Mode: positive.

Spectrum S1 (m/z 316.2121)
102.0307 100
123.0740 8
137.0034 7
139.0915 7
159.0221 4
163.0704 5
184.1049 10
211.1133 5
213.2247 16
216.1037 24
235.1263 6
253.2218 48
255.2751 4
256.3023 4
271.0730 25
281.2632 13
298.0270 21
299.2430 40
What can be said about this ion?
Ion formula probably C16H30NO5+. Some main peaks are unassigned, so the spectrum may be mixed. Observed at 4.8 min.

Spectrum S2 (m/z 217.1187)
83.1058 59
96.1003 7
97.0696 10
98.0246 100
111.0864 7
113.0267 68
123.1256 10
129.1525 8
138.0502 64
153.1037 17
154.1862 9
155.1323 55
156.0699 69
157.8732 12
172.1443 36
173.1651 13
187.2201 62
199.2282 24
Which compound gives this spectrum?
Ion formula probably C9H17N2O4+. A better scan would help confirm this. Some main peaks are unassigned, so the spectrum may be mixed. Observed at 4.1 min.

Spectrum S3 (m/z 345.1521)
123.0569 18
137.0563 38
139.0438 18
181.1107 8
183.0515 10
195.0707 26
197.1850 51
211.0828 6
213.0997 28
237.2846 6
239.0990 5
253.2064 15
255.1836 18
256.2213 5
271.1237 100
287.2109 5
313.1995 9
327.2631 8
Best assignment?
Ion formula probably C14H26NaO8+. A better scan would help confirm this. Some main peaks are unassigned, so the spectrum may be mixed. Observed at 4.4 min.

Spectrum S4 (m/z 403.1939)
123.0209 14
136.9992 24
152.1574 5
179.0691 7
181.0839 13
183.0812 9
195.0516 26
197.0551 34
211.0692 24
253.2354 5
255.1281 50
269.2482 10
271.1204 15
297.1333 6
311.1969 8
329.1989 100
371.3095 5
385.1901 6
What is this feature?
Ion formula probably C17H32NaO9+. A better scan would help confirm this. Observed at 4.3 min.

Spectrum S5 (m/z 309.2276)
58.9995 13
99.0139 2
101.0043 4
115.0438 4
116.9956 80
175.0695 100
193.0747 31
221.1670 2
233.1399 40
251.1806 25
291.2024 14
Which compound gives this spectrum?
Ion formula C15H33O6+; adduct and structure open. A better scan would help confirm this. Some main peaks are unassigned, so the spectrum may be mixed. Observed at 4.6 min.

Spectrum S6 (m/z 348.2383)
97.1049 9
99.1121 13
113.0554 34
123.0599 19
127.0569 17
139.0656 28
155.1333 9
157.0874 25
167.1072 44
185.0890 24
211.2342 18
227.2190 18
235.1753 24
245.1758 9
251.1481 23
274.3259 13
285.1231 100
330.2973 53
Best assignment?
Ion formula probably C17H34NO6+. A better scan would help confirm this. Some main peaks are unassigned, so the spectrum may be mixed. Observed at 4.5 min.

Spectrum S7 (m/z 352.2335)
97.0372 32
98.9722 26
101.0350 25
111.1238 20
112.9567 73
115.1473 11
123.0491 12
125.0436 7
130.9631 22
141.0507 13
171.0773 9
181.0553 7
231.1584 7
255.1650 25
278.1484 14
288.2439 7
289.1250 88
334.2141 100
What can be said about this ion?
Ion formula C16H34NO7+; adduct and structure open. A better scan would help confirm this. Some main peaks are unassigned, so the spectrum may be mixed. Observed at 4.0 min.

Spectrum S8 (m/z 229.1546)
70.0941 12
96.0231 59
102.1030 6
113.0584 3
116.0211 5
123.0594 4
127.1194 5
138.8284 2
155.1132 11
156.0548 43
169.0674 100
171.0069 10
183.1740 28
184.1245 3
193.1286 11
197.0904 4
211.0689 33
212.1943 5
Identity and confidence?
Ion formula C11H21N2O3+; adduct and structure open. A better scan would help confirm this. Some main peaks are unassigned, so the spectrum may be mixed. Observed at 4.8 min.

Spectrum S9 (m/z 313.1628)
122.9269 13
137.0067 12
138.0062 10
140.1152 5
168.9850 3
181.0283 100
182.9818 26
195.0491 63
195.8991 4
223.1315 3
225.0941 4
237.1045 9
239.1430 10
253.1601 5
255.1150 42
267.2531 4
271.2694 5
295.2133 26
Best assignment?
Ion formula probably C14H26NaO6+. A better scan would help confirm this. Some main peaks are unassigned, so the spectrum may be mixed. Observed at 4.1 min.

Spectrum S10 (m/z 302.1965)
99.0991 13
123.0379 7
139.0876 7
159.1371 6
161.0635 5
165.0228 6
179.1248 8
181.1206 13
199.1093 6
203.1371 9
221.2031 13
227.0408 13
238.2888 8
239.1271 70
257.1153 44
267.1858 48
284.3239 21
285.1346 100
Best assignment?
Ion formula probably C15H28NO5+. Some main peaks are unassigned, so the spectrum may be mixed. Observed at 4.6 min.

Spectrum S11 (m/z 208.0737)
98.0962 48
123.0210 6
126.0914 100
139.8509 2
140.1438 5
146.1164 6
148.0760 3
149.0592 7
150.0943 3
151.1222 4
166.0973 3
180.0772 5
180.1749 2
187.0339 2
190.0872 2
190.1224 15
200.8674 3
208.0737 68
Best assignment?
Low-mass fragments fit 98.0962 C6H12N+. Tentative formulas, best first: C7H15NO4P+ 0.40. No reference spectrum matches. Observed at 3.9 min.

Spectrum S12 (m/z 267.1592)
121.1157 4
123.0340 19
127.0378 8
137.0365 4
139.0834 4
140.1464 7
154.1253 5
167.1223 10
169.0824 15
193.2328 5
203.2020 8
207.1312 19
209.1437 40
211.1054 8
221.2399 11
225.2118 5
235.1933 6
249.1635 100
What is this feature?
Ion formula C15H23O4+; adduct and structure open. A better scan would help confirm this. Some main peaks are unassigned, so the spectrum may be mixed. Observed at 5.1 min.

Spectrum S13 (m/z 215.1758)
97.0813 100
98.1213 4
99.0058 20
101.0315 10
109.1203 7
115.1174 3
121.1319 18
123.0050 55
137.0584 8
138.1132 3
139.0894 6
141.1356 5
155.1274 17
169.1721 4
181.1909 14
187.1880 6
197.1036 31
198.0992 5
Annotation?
Ion formula probably C11H23N2O2+. A better scan would help confirm this. Some main peaks are unassigned, so the spectrum may be mixed. Observed at 3.9 min.

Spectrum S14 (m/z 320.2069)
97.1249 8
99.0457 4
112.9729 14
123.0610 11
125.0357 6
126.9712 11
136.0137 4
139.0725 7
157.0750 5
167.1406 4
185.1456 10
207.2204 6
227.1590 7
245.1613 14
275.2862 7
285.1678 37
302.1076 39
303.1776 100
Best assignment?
Ion formula probably C15H30NO6+. A better scan would help confirm this. Observed at 4.4 min.

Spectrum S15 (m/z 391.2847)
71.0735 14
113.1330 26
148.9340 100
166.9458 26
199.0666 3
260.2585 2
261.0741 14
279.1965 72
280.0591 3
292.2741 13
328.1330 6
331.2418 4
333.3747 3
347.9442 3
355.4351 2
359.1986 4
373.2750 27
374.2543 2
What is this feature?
Ion formula probably C24H39O4+. Some main peaks are unassigned, so the spectrum may be mixed. Observed at 5.0 min.

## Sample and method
Sample origin: Homo sapiens
MS platform: LTQ Orbitrap Velos
Study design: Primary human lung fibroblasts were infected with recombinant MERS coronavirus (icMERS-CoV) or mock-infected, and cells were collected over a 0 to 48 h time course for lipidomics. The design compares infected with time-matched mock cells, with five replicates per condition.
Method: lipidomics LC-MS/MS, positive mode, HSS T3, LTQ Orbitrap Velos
Time: 0 h
Treatment: mock infection (no virus)
Material: primary lung fibroblasts
Study: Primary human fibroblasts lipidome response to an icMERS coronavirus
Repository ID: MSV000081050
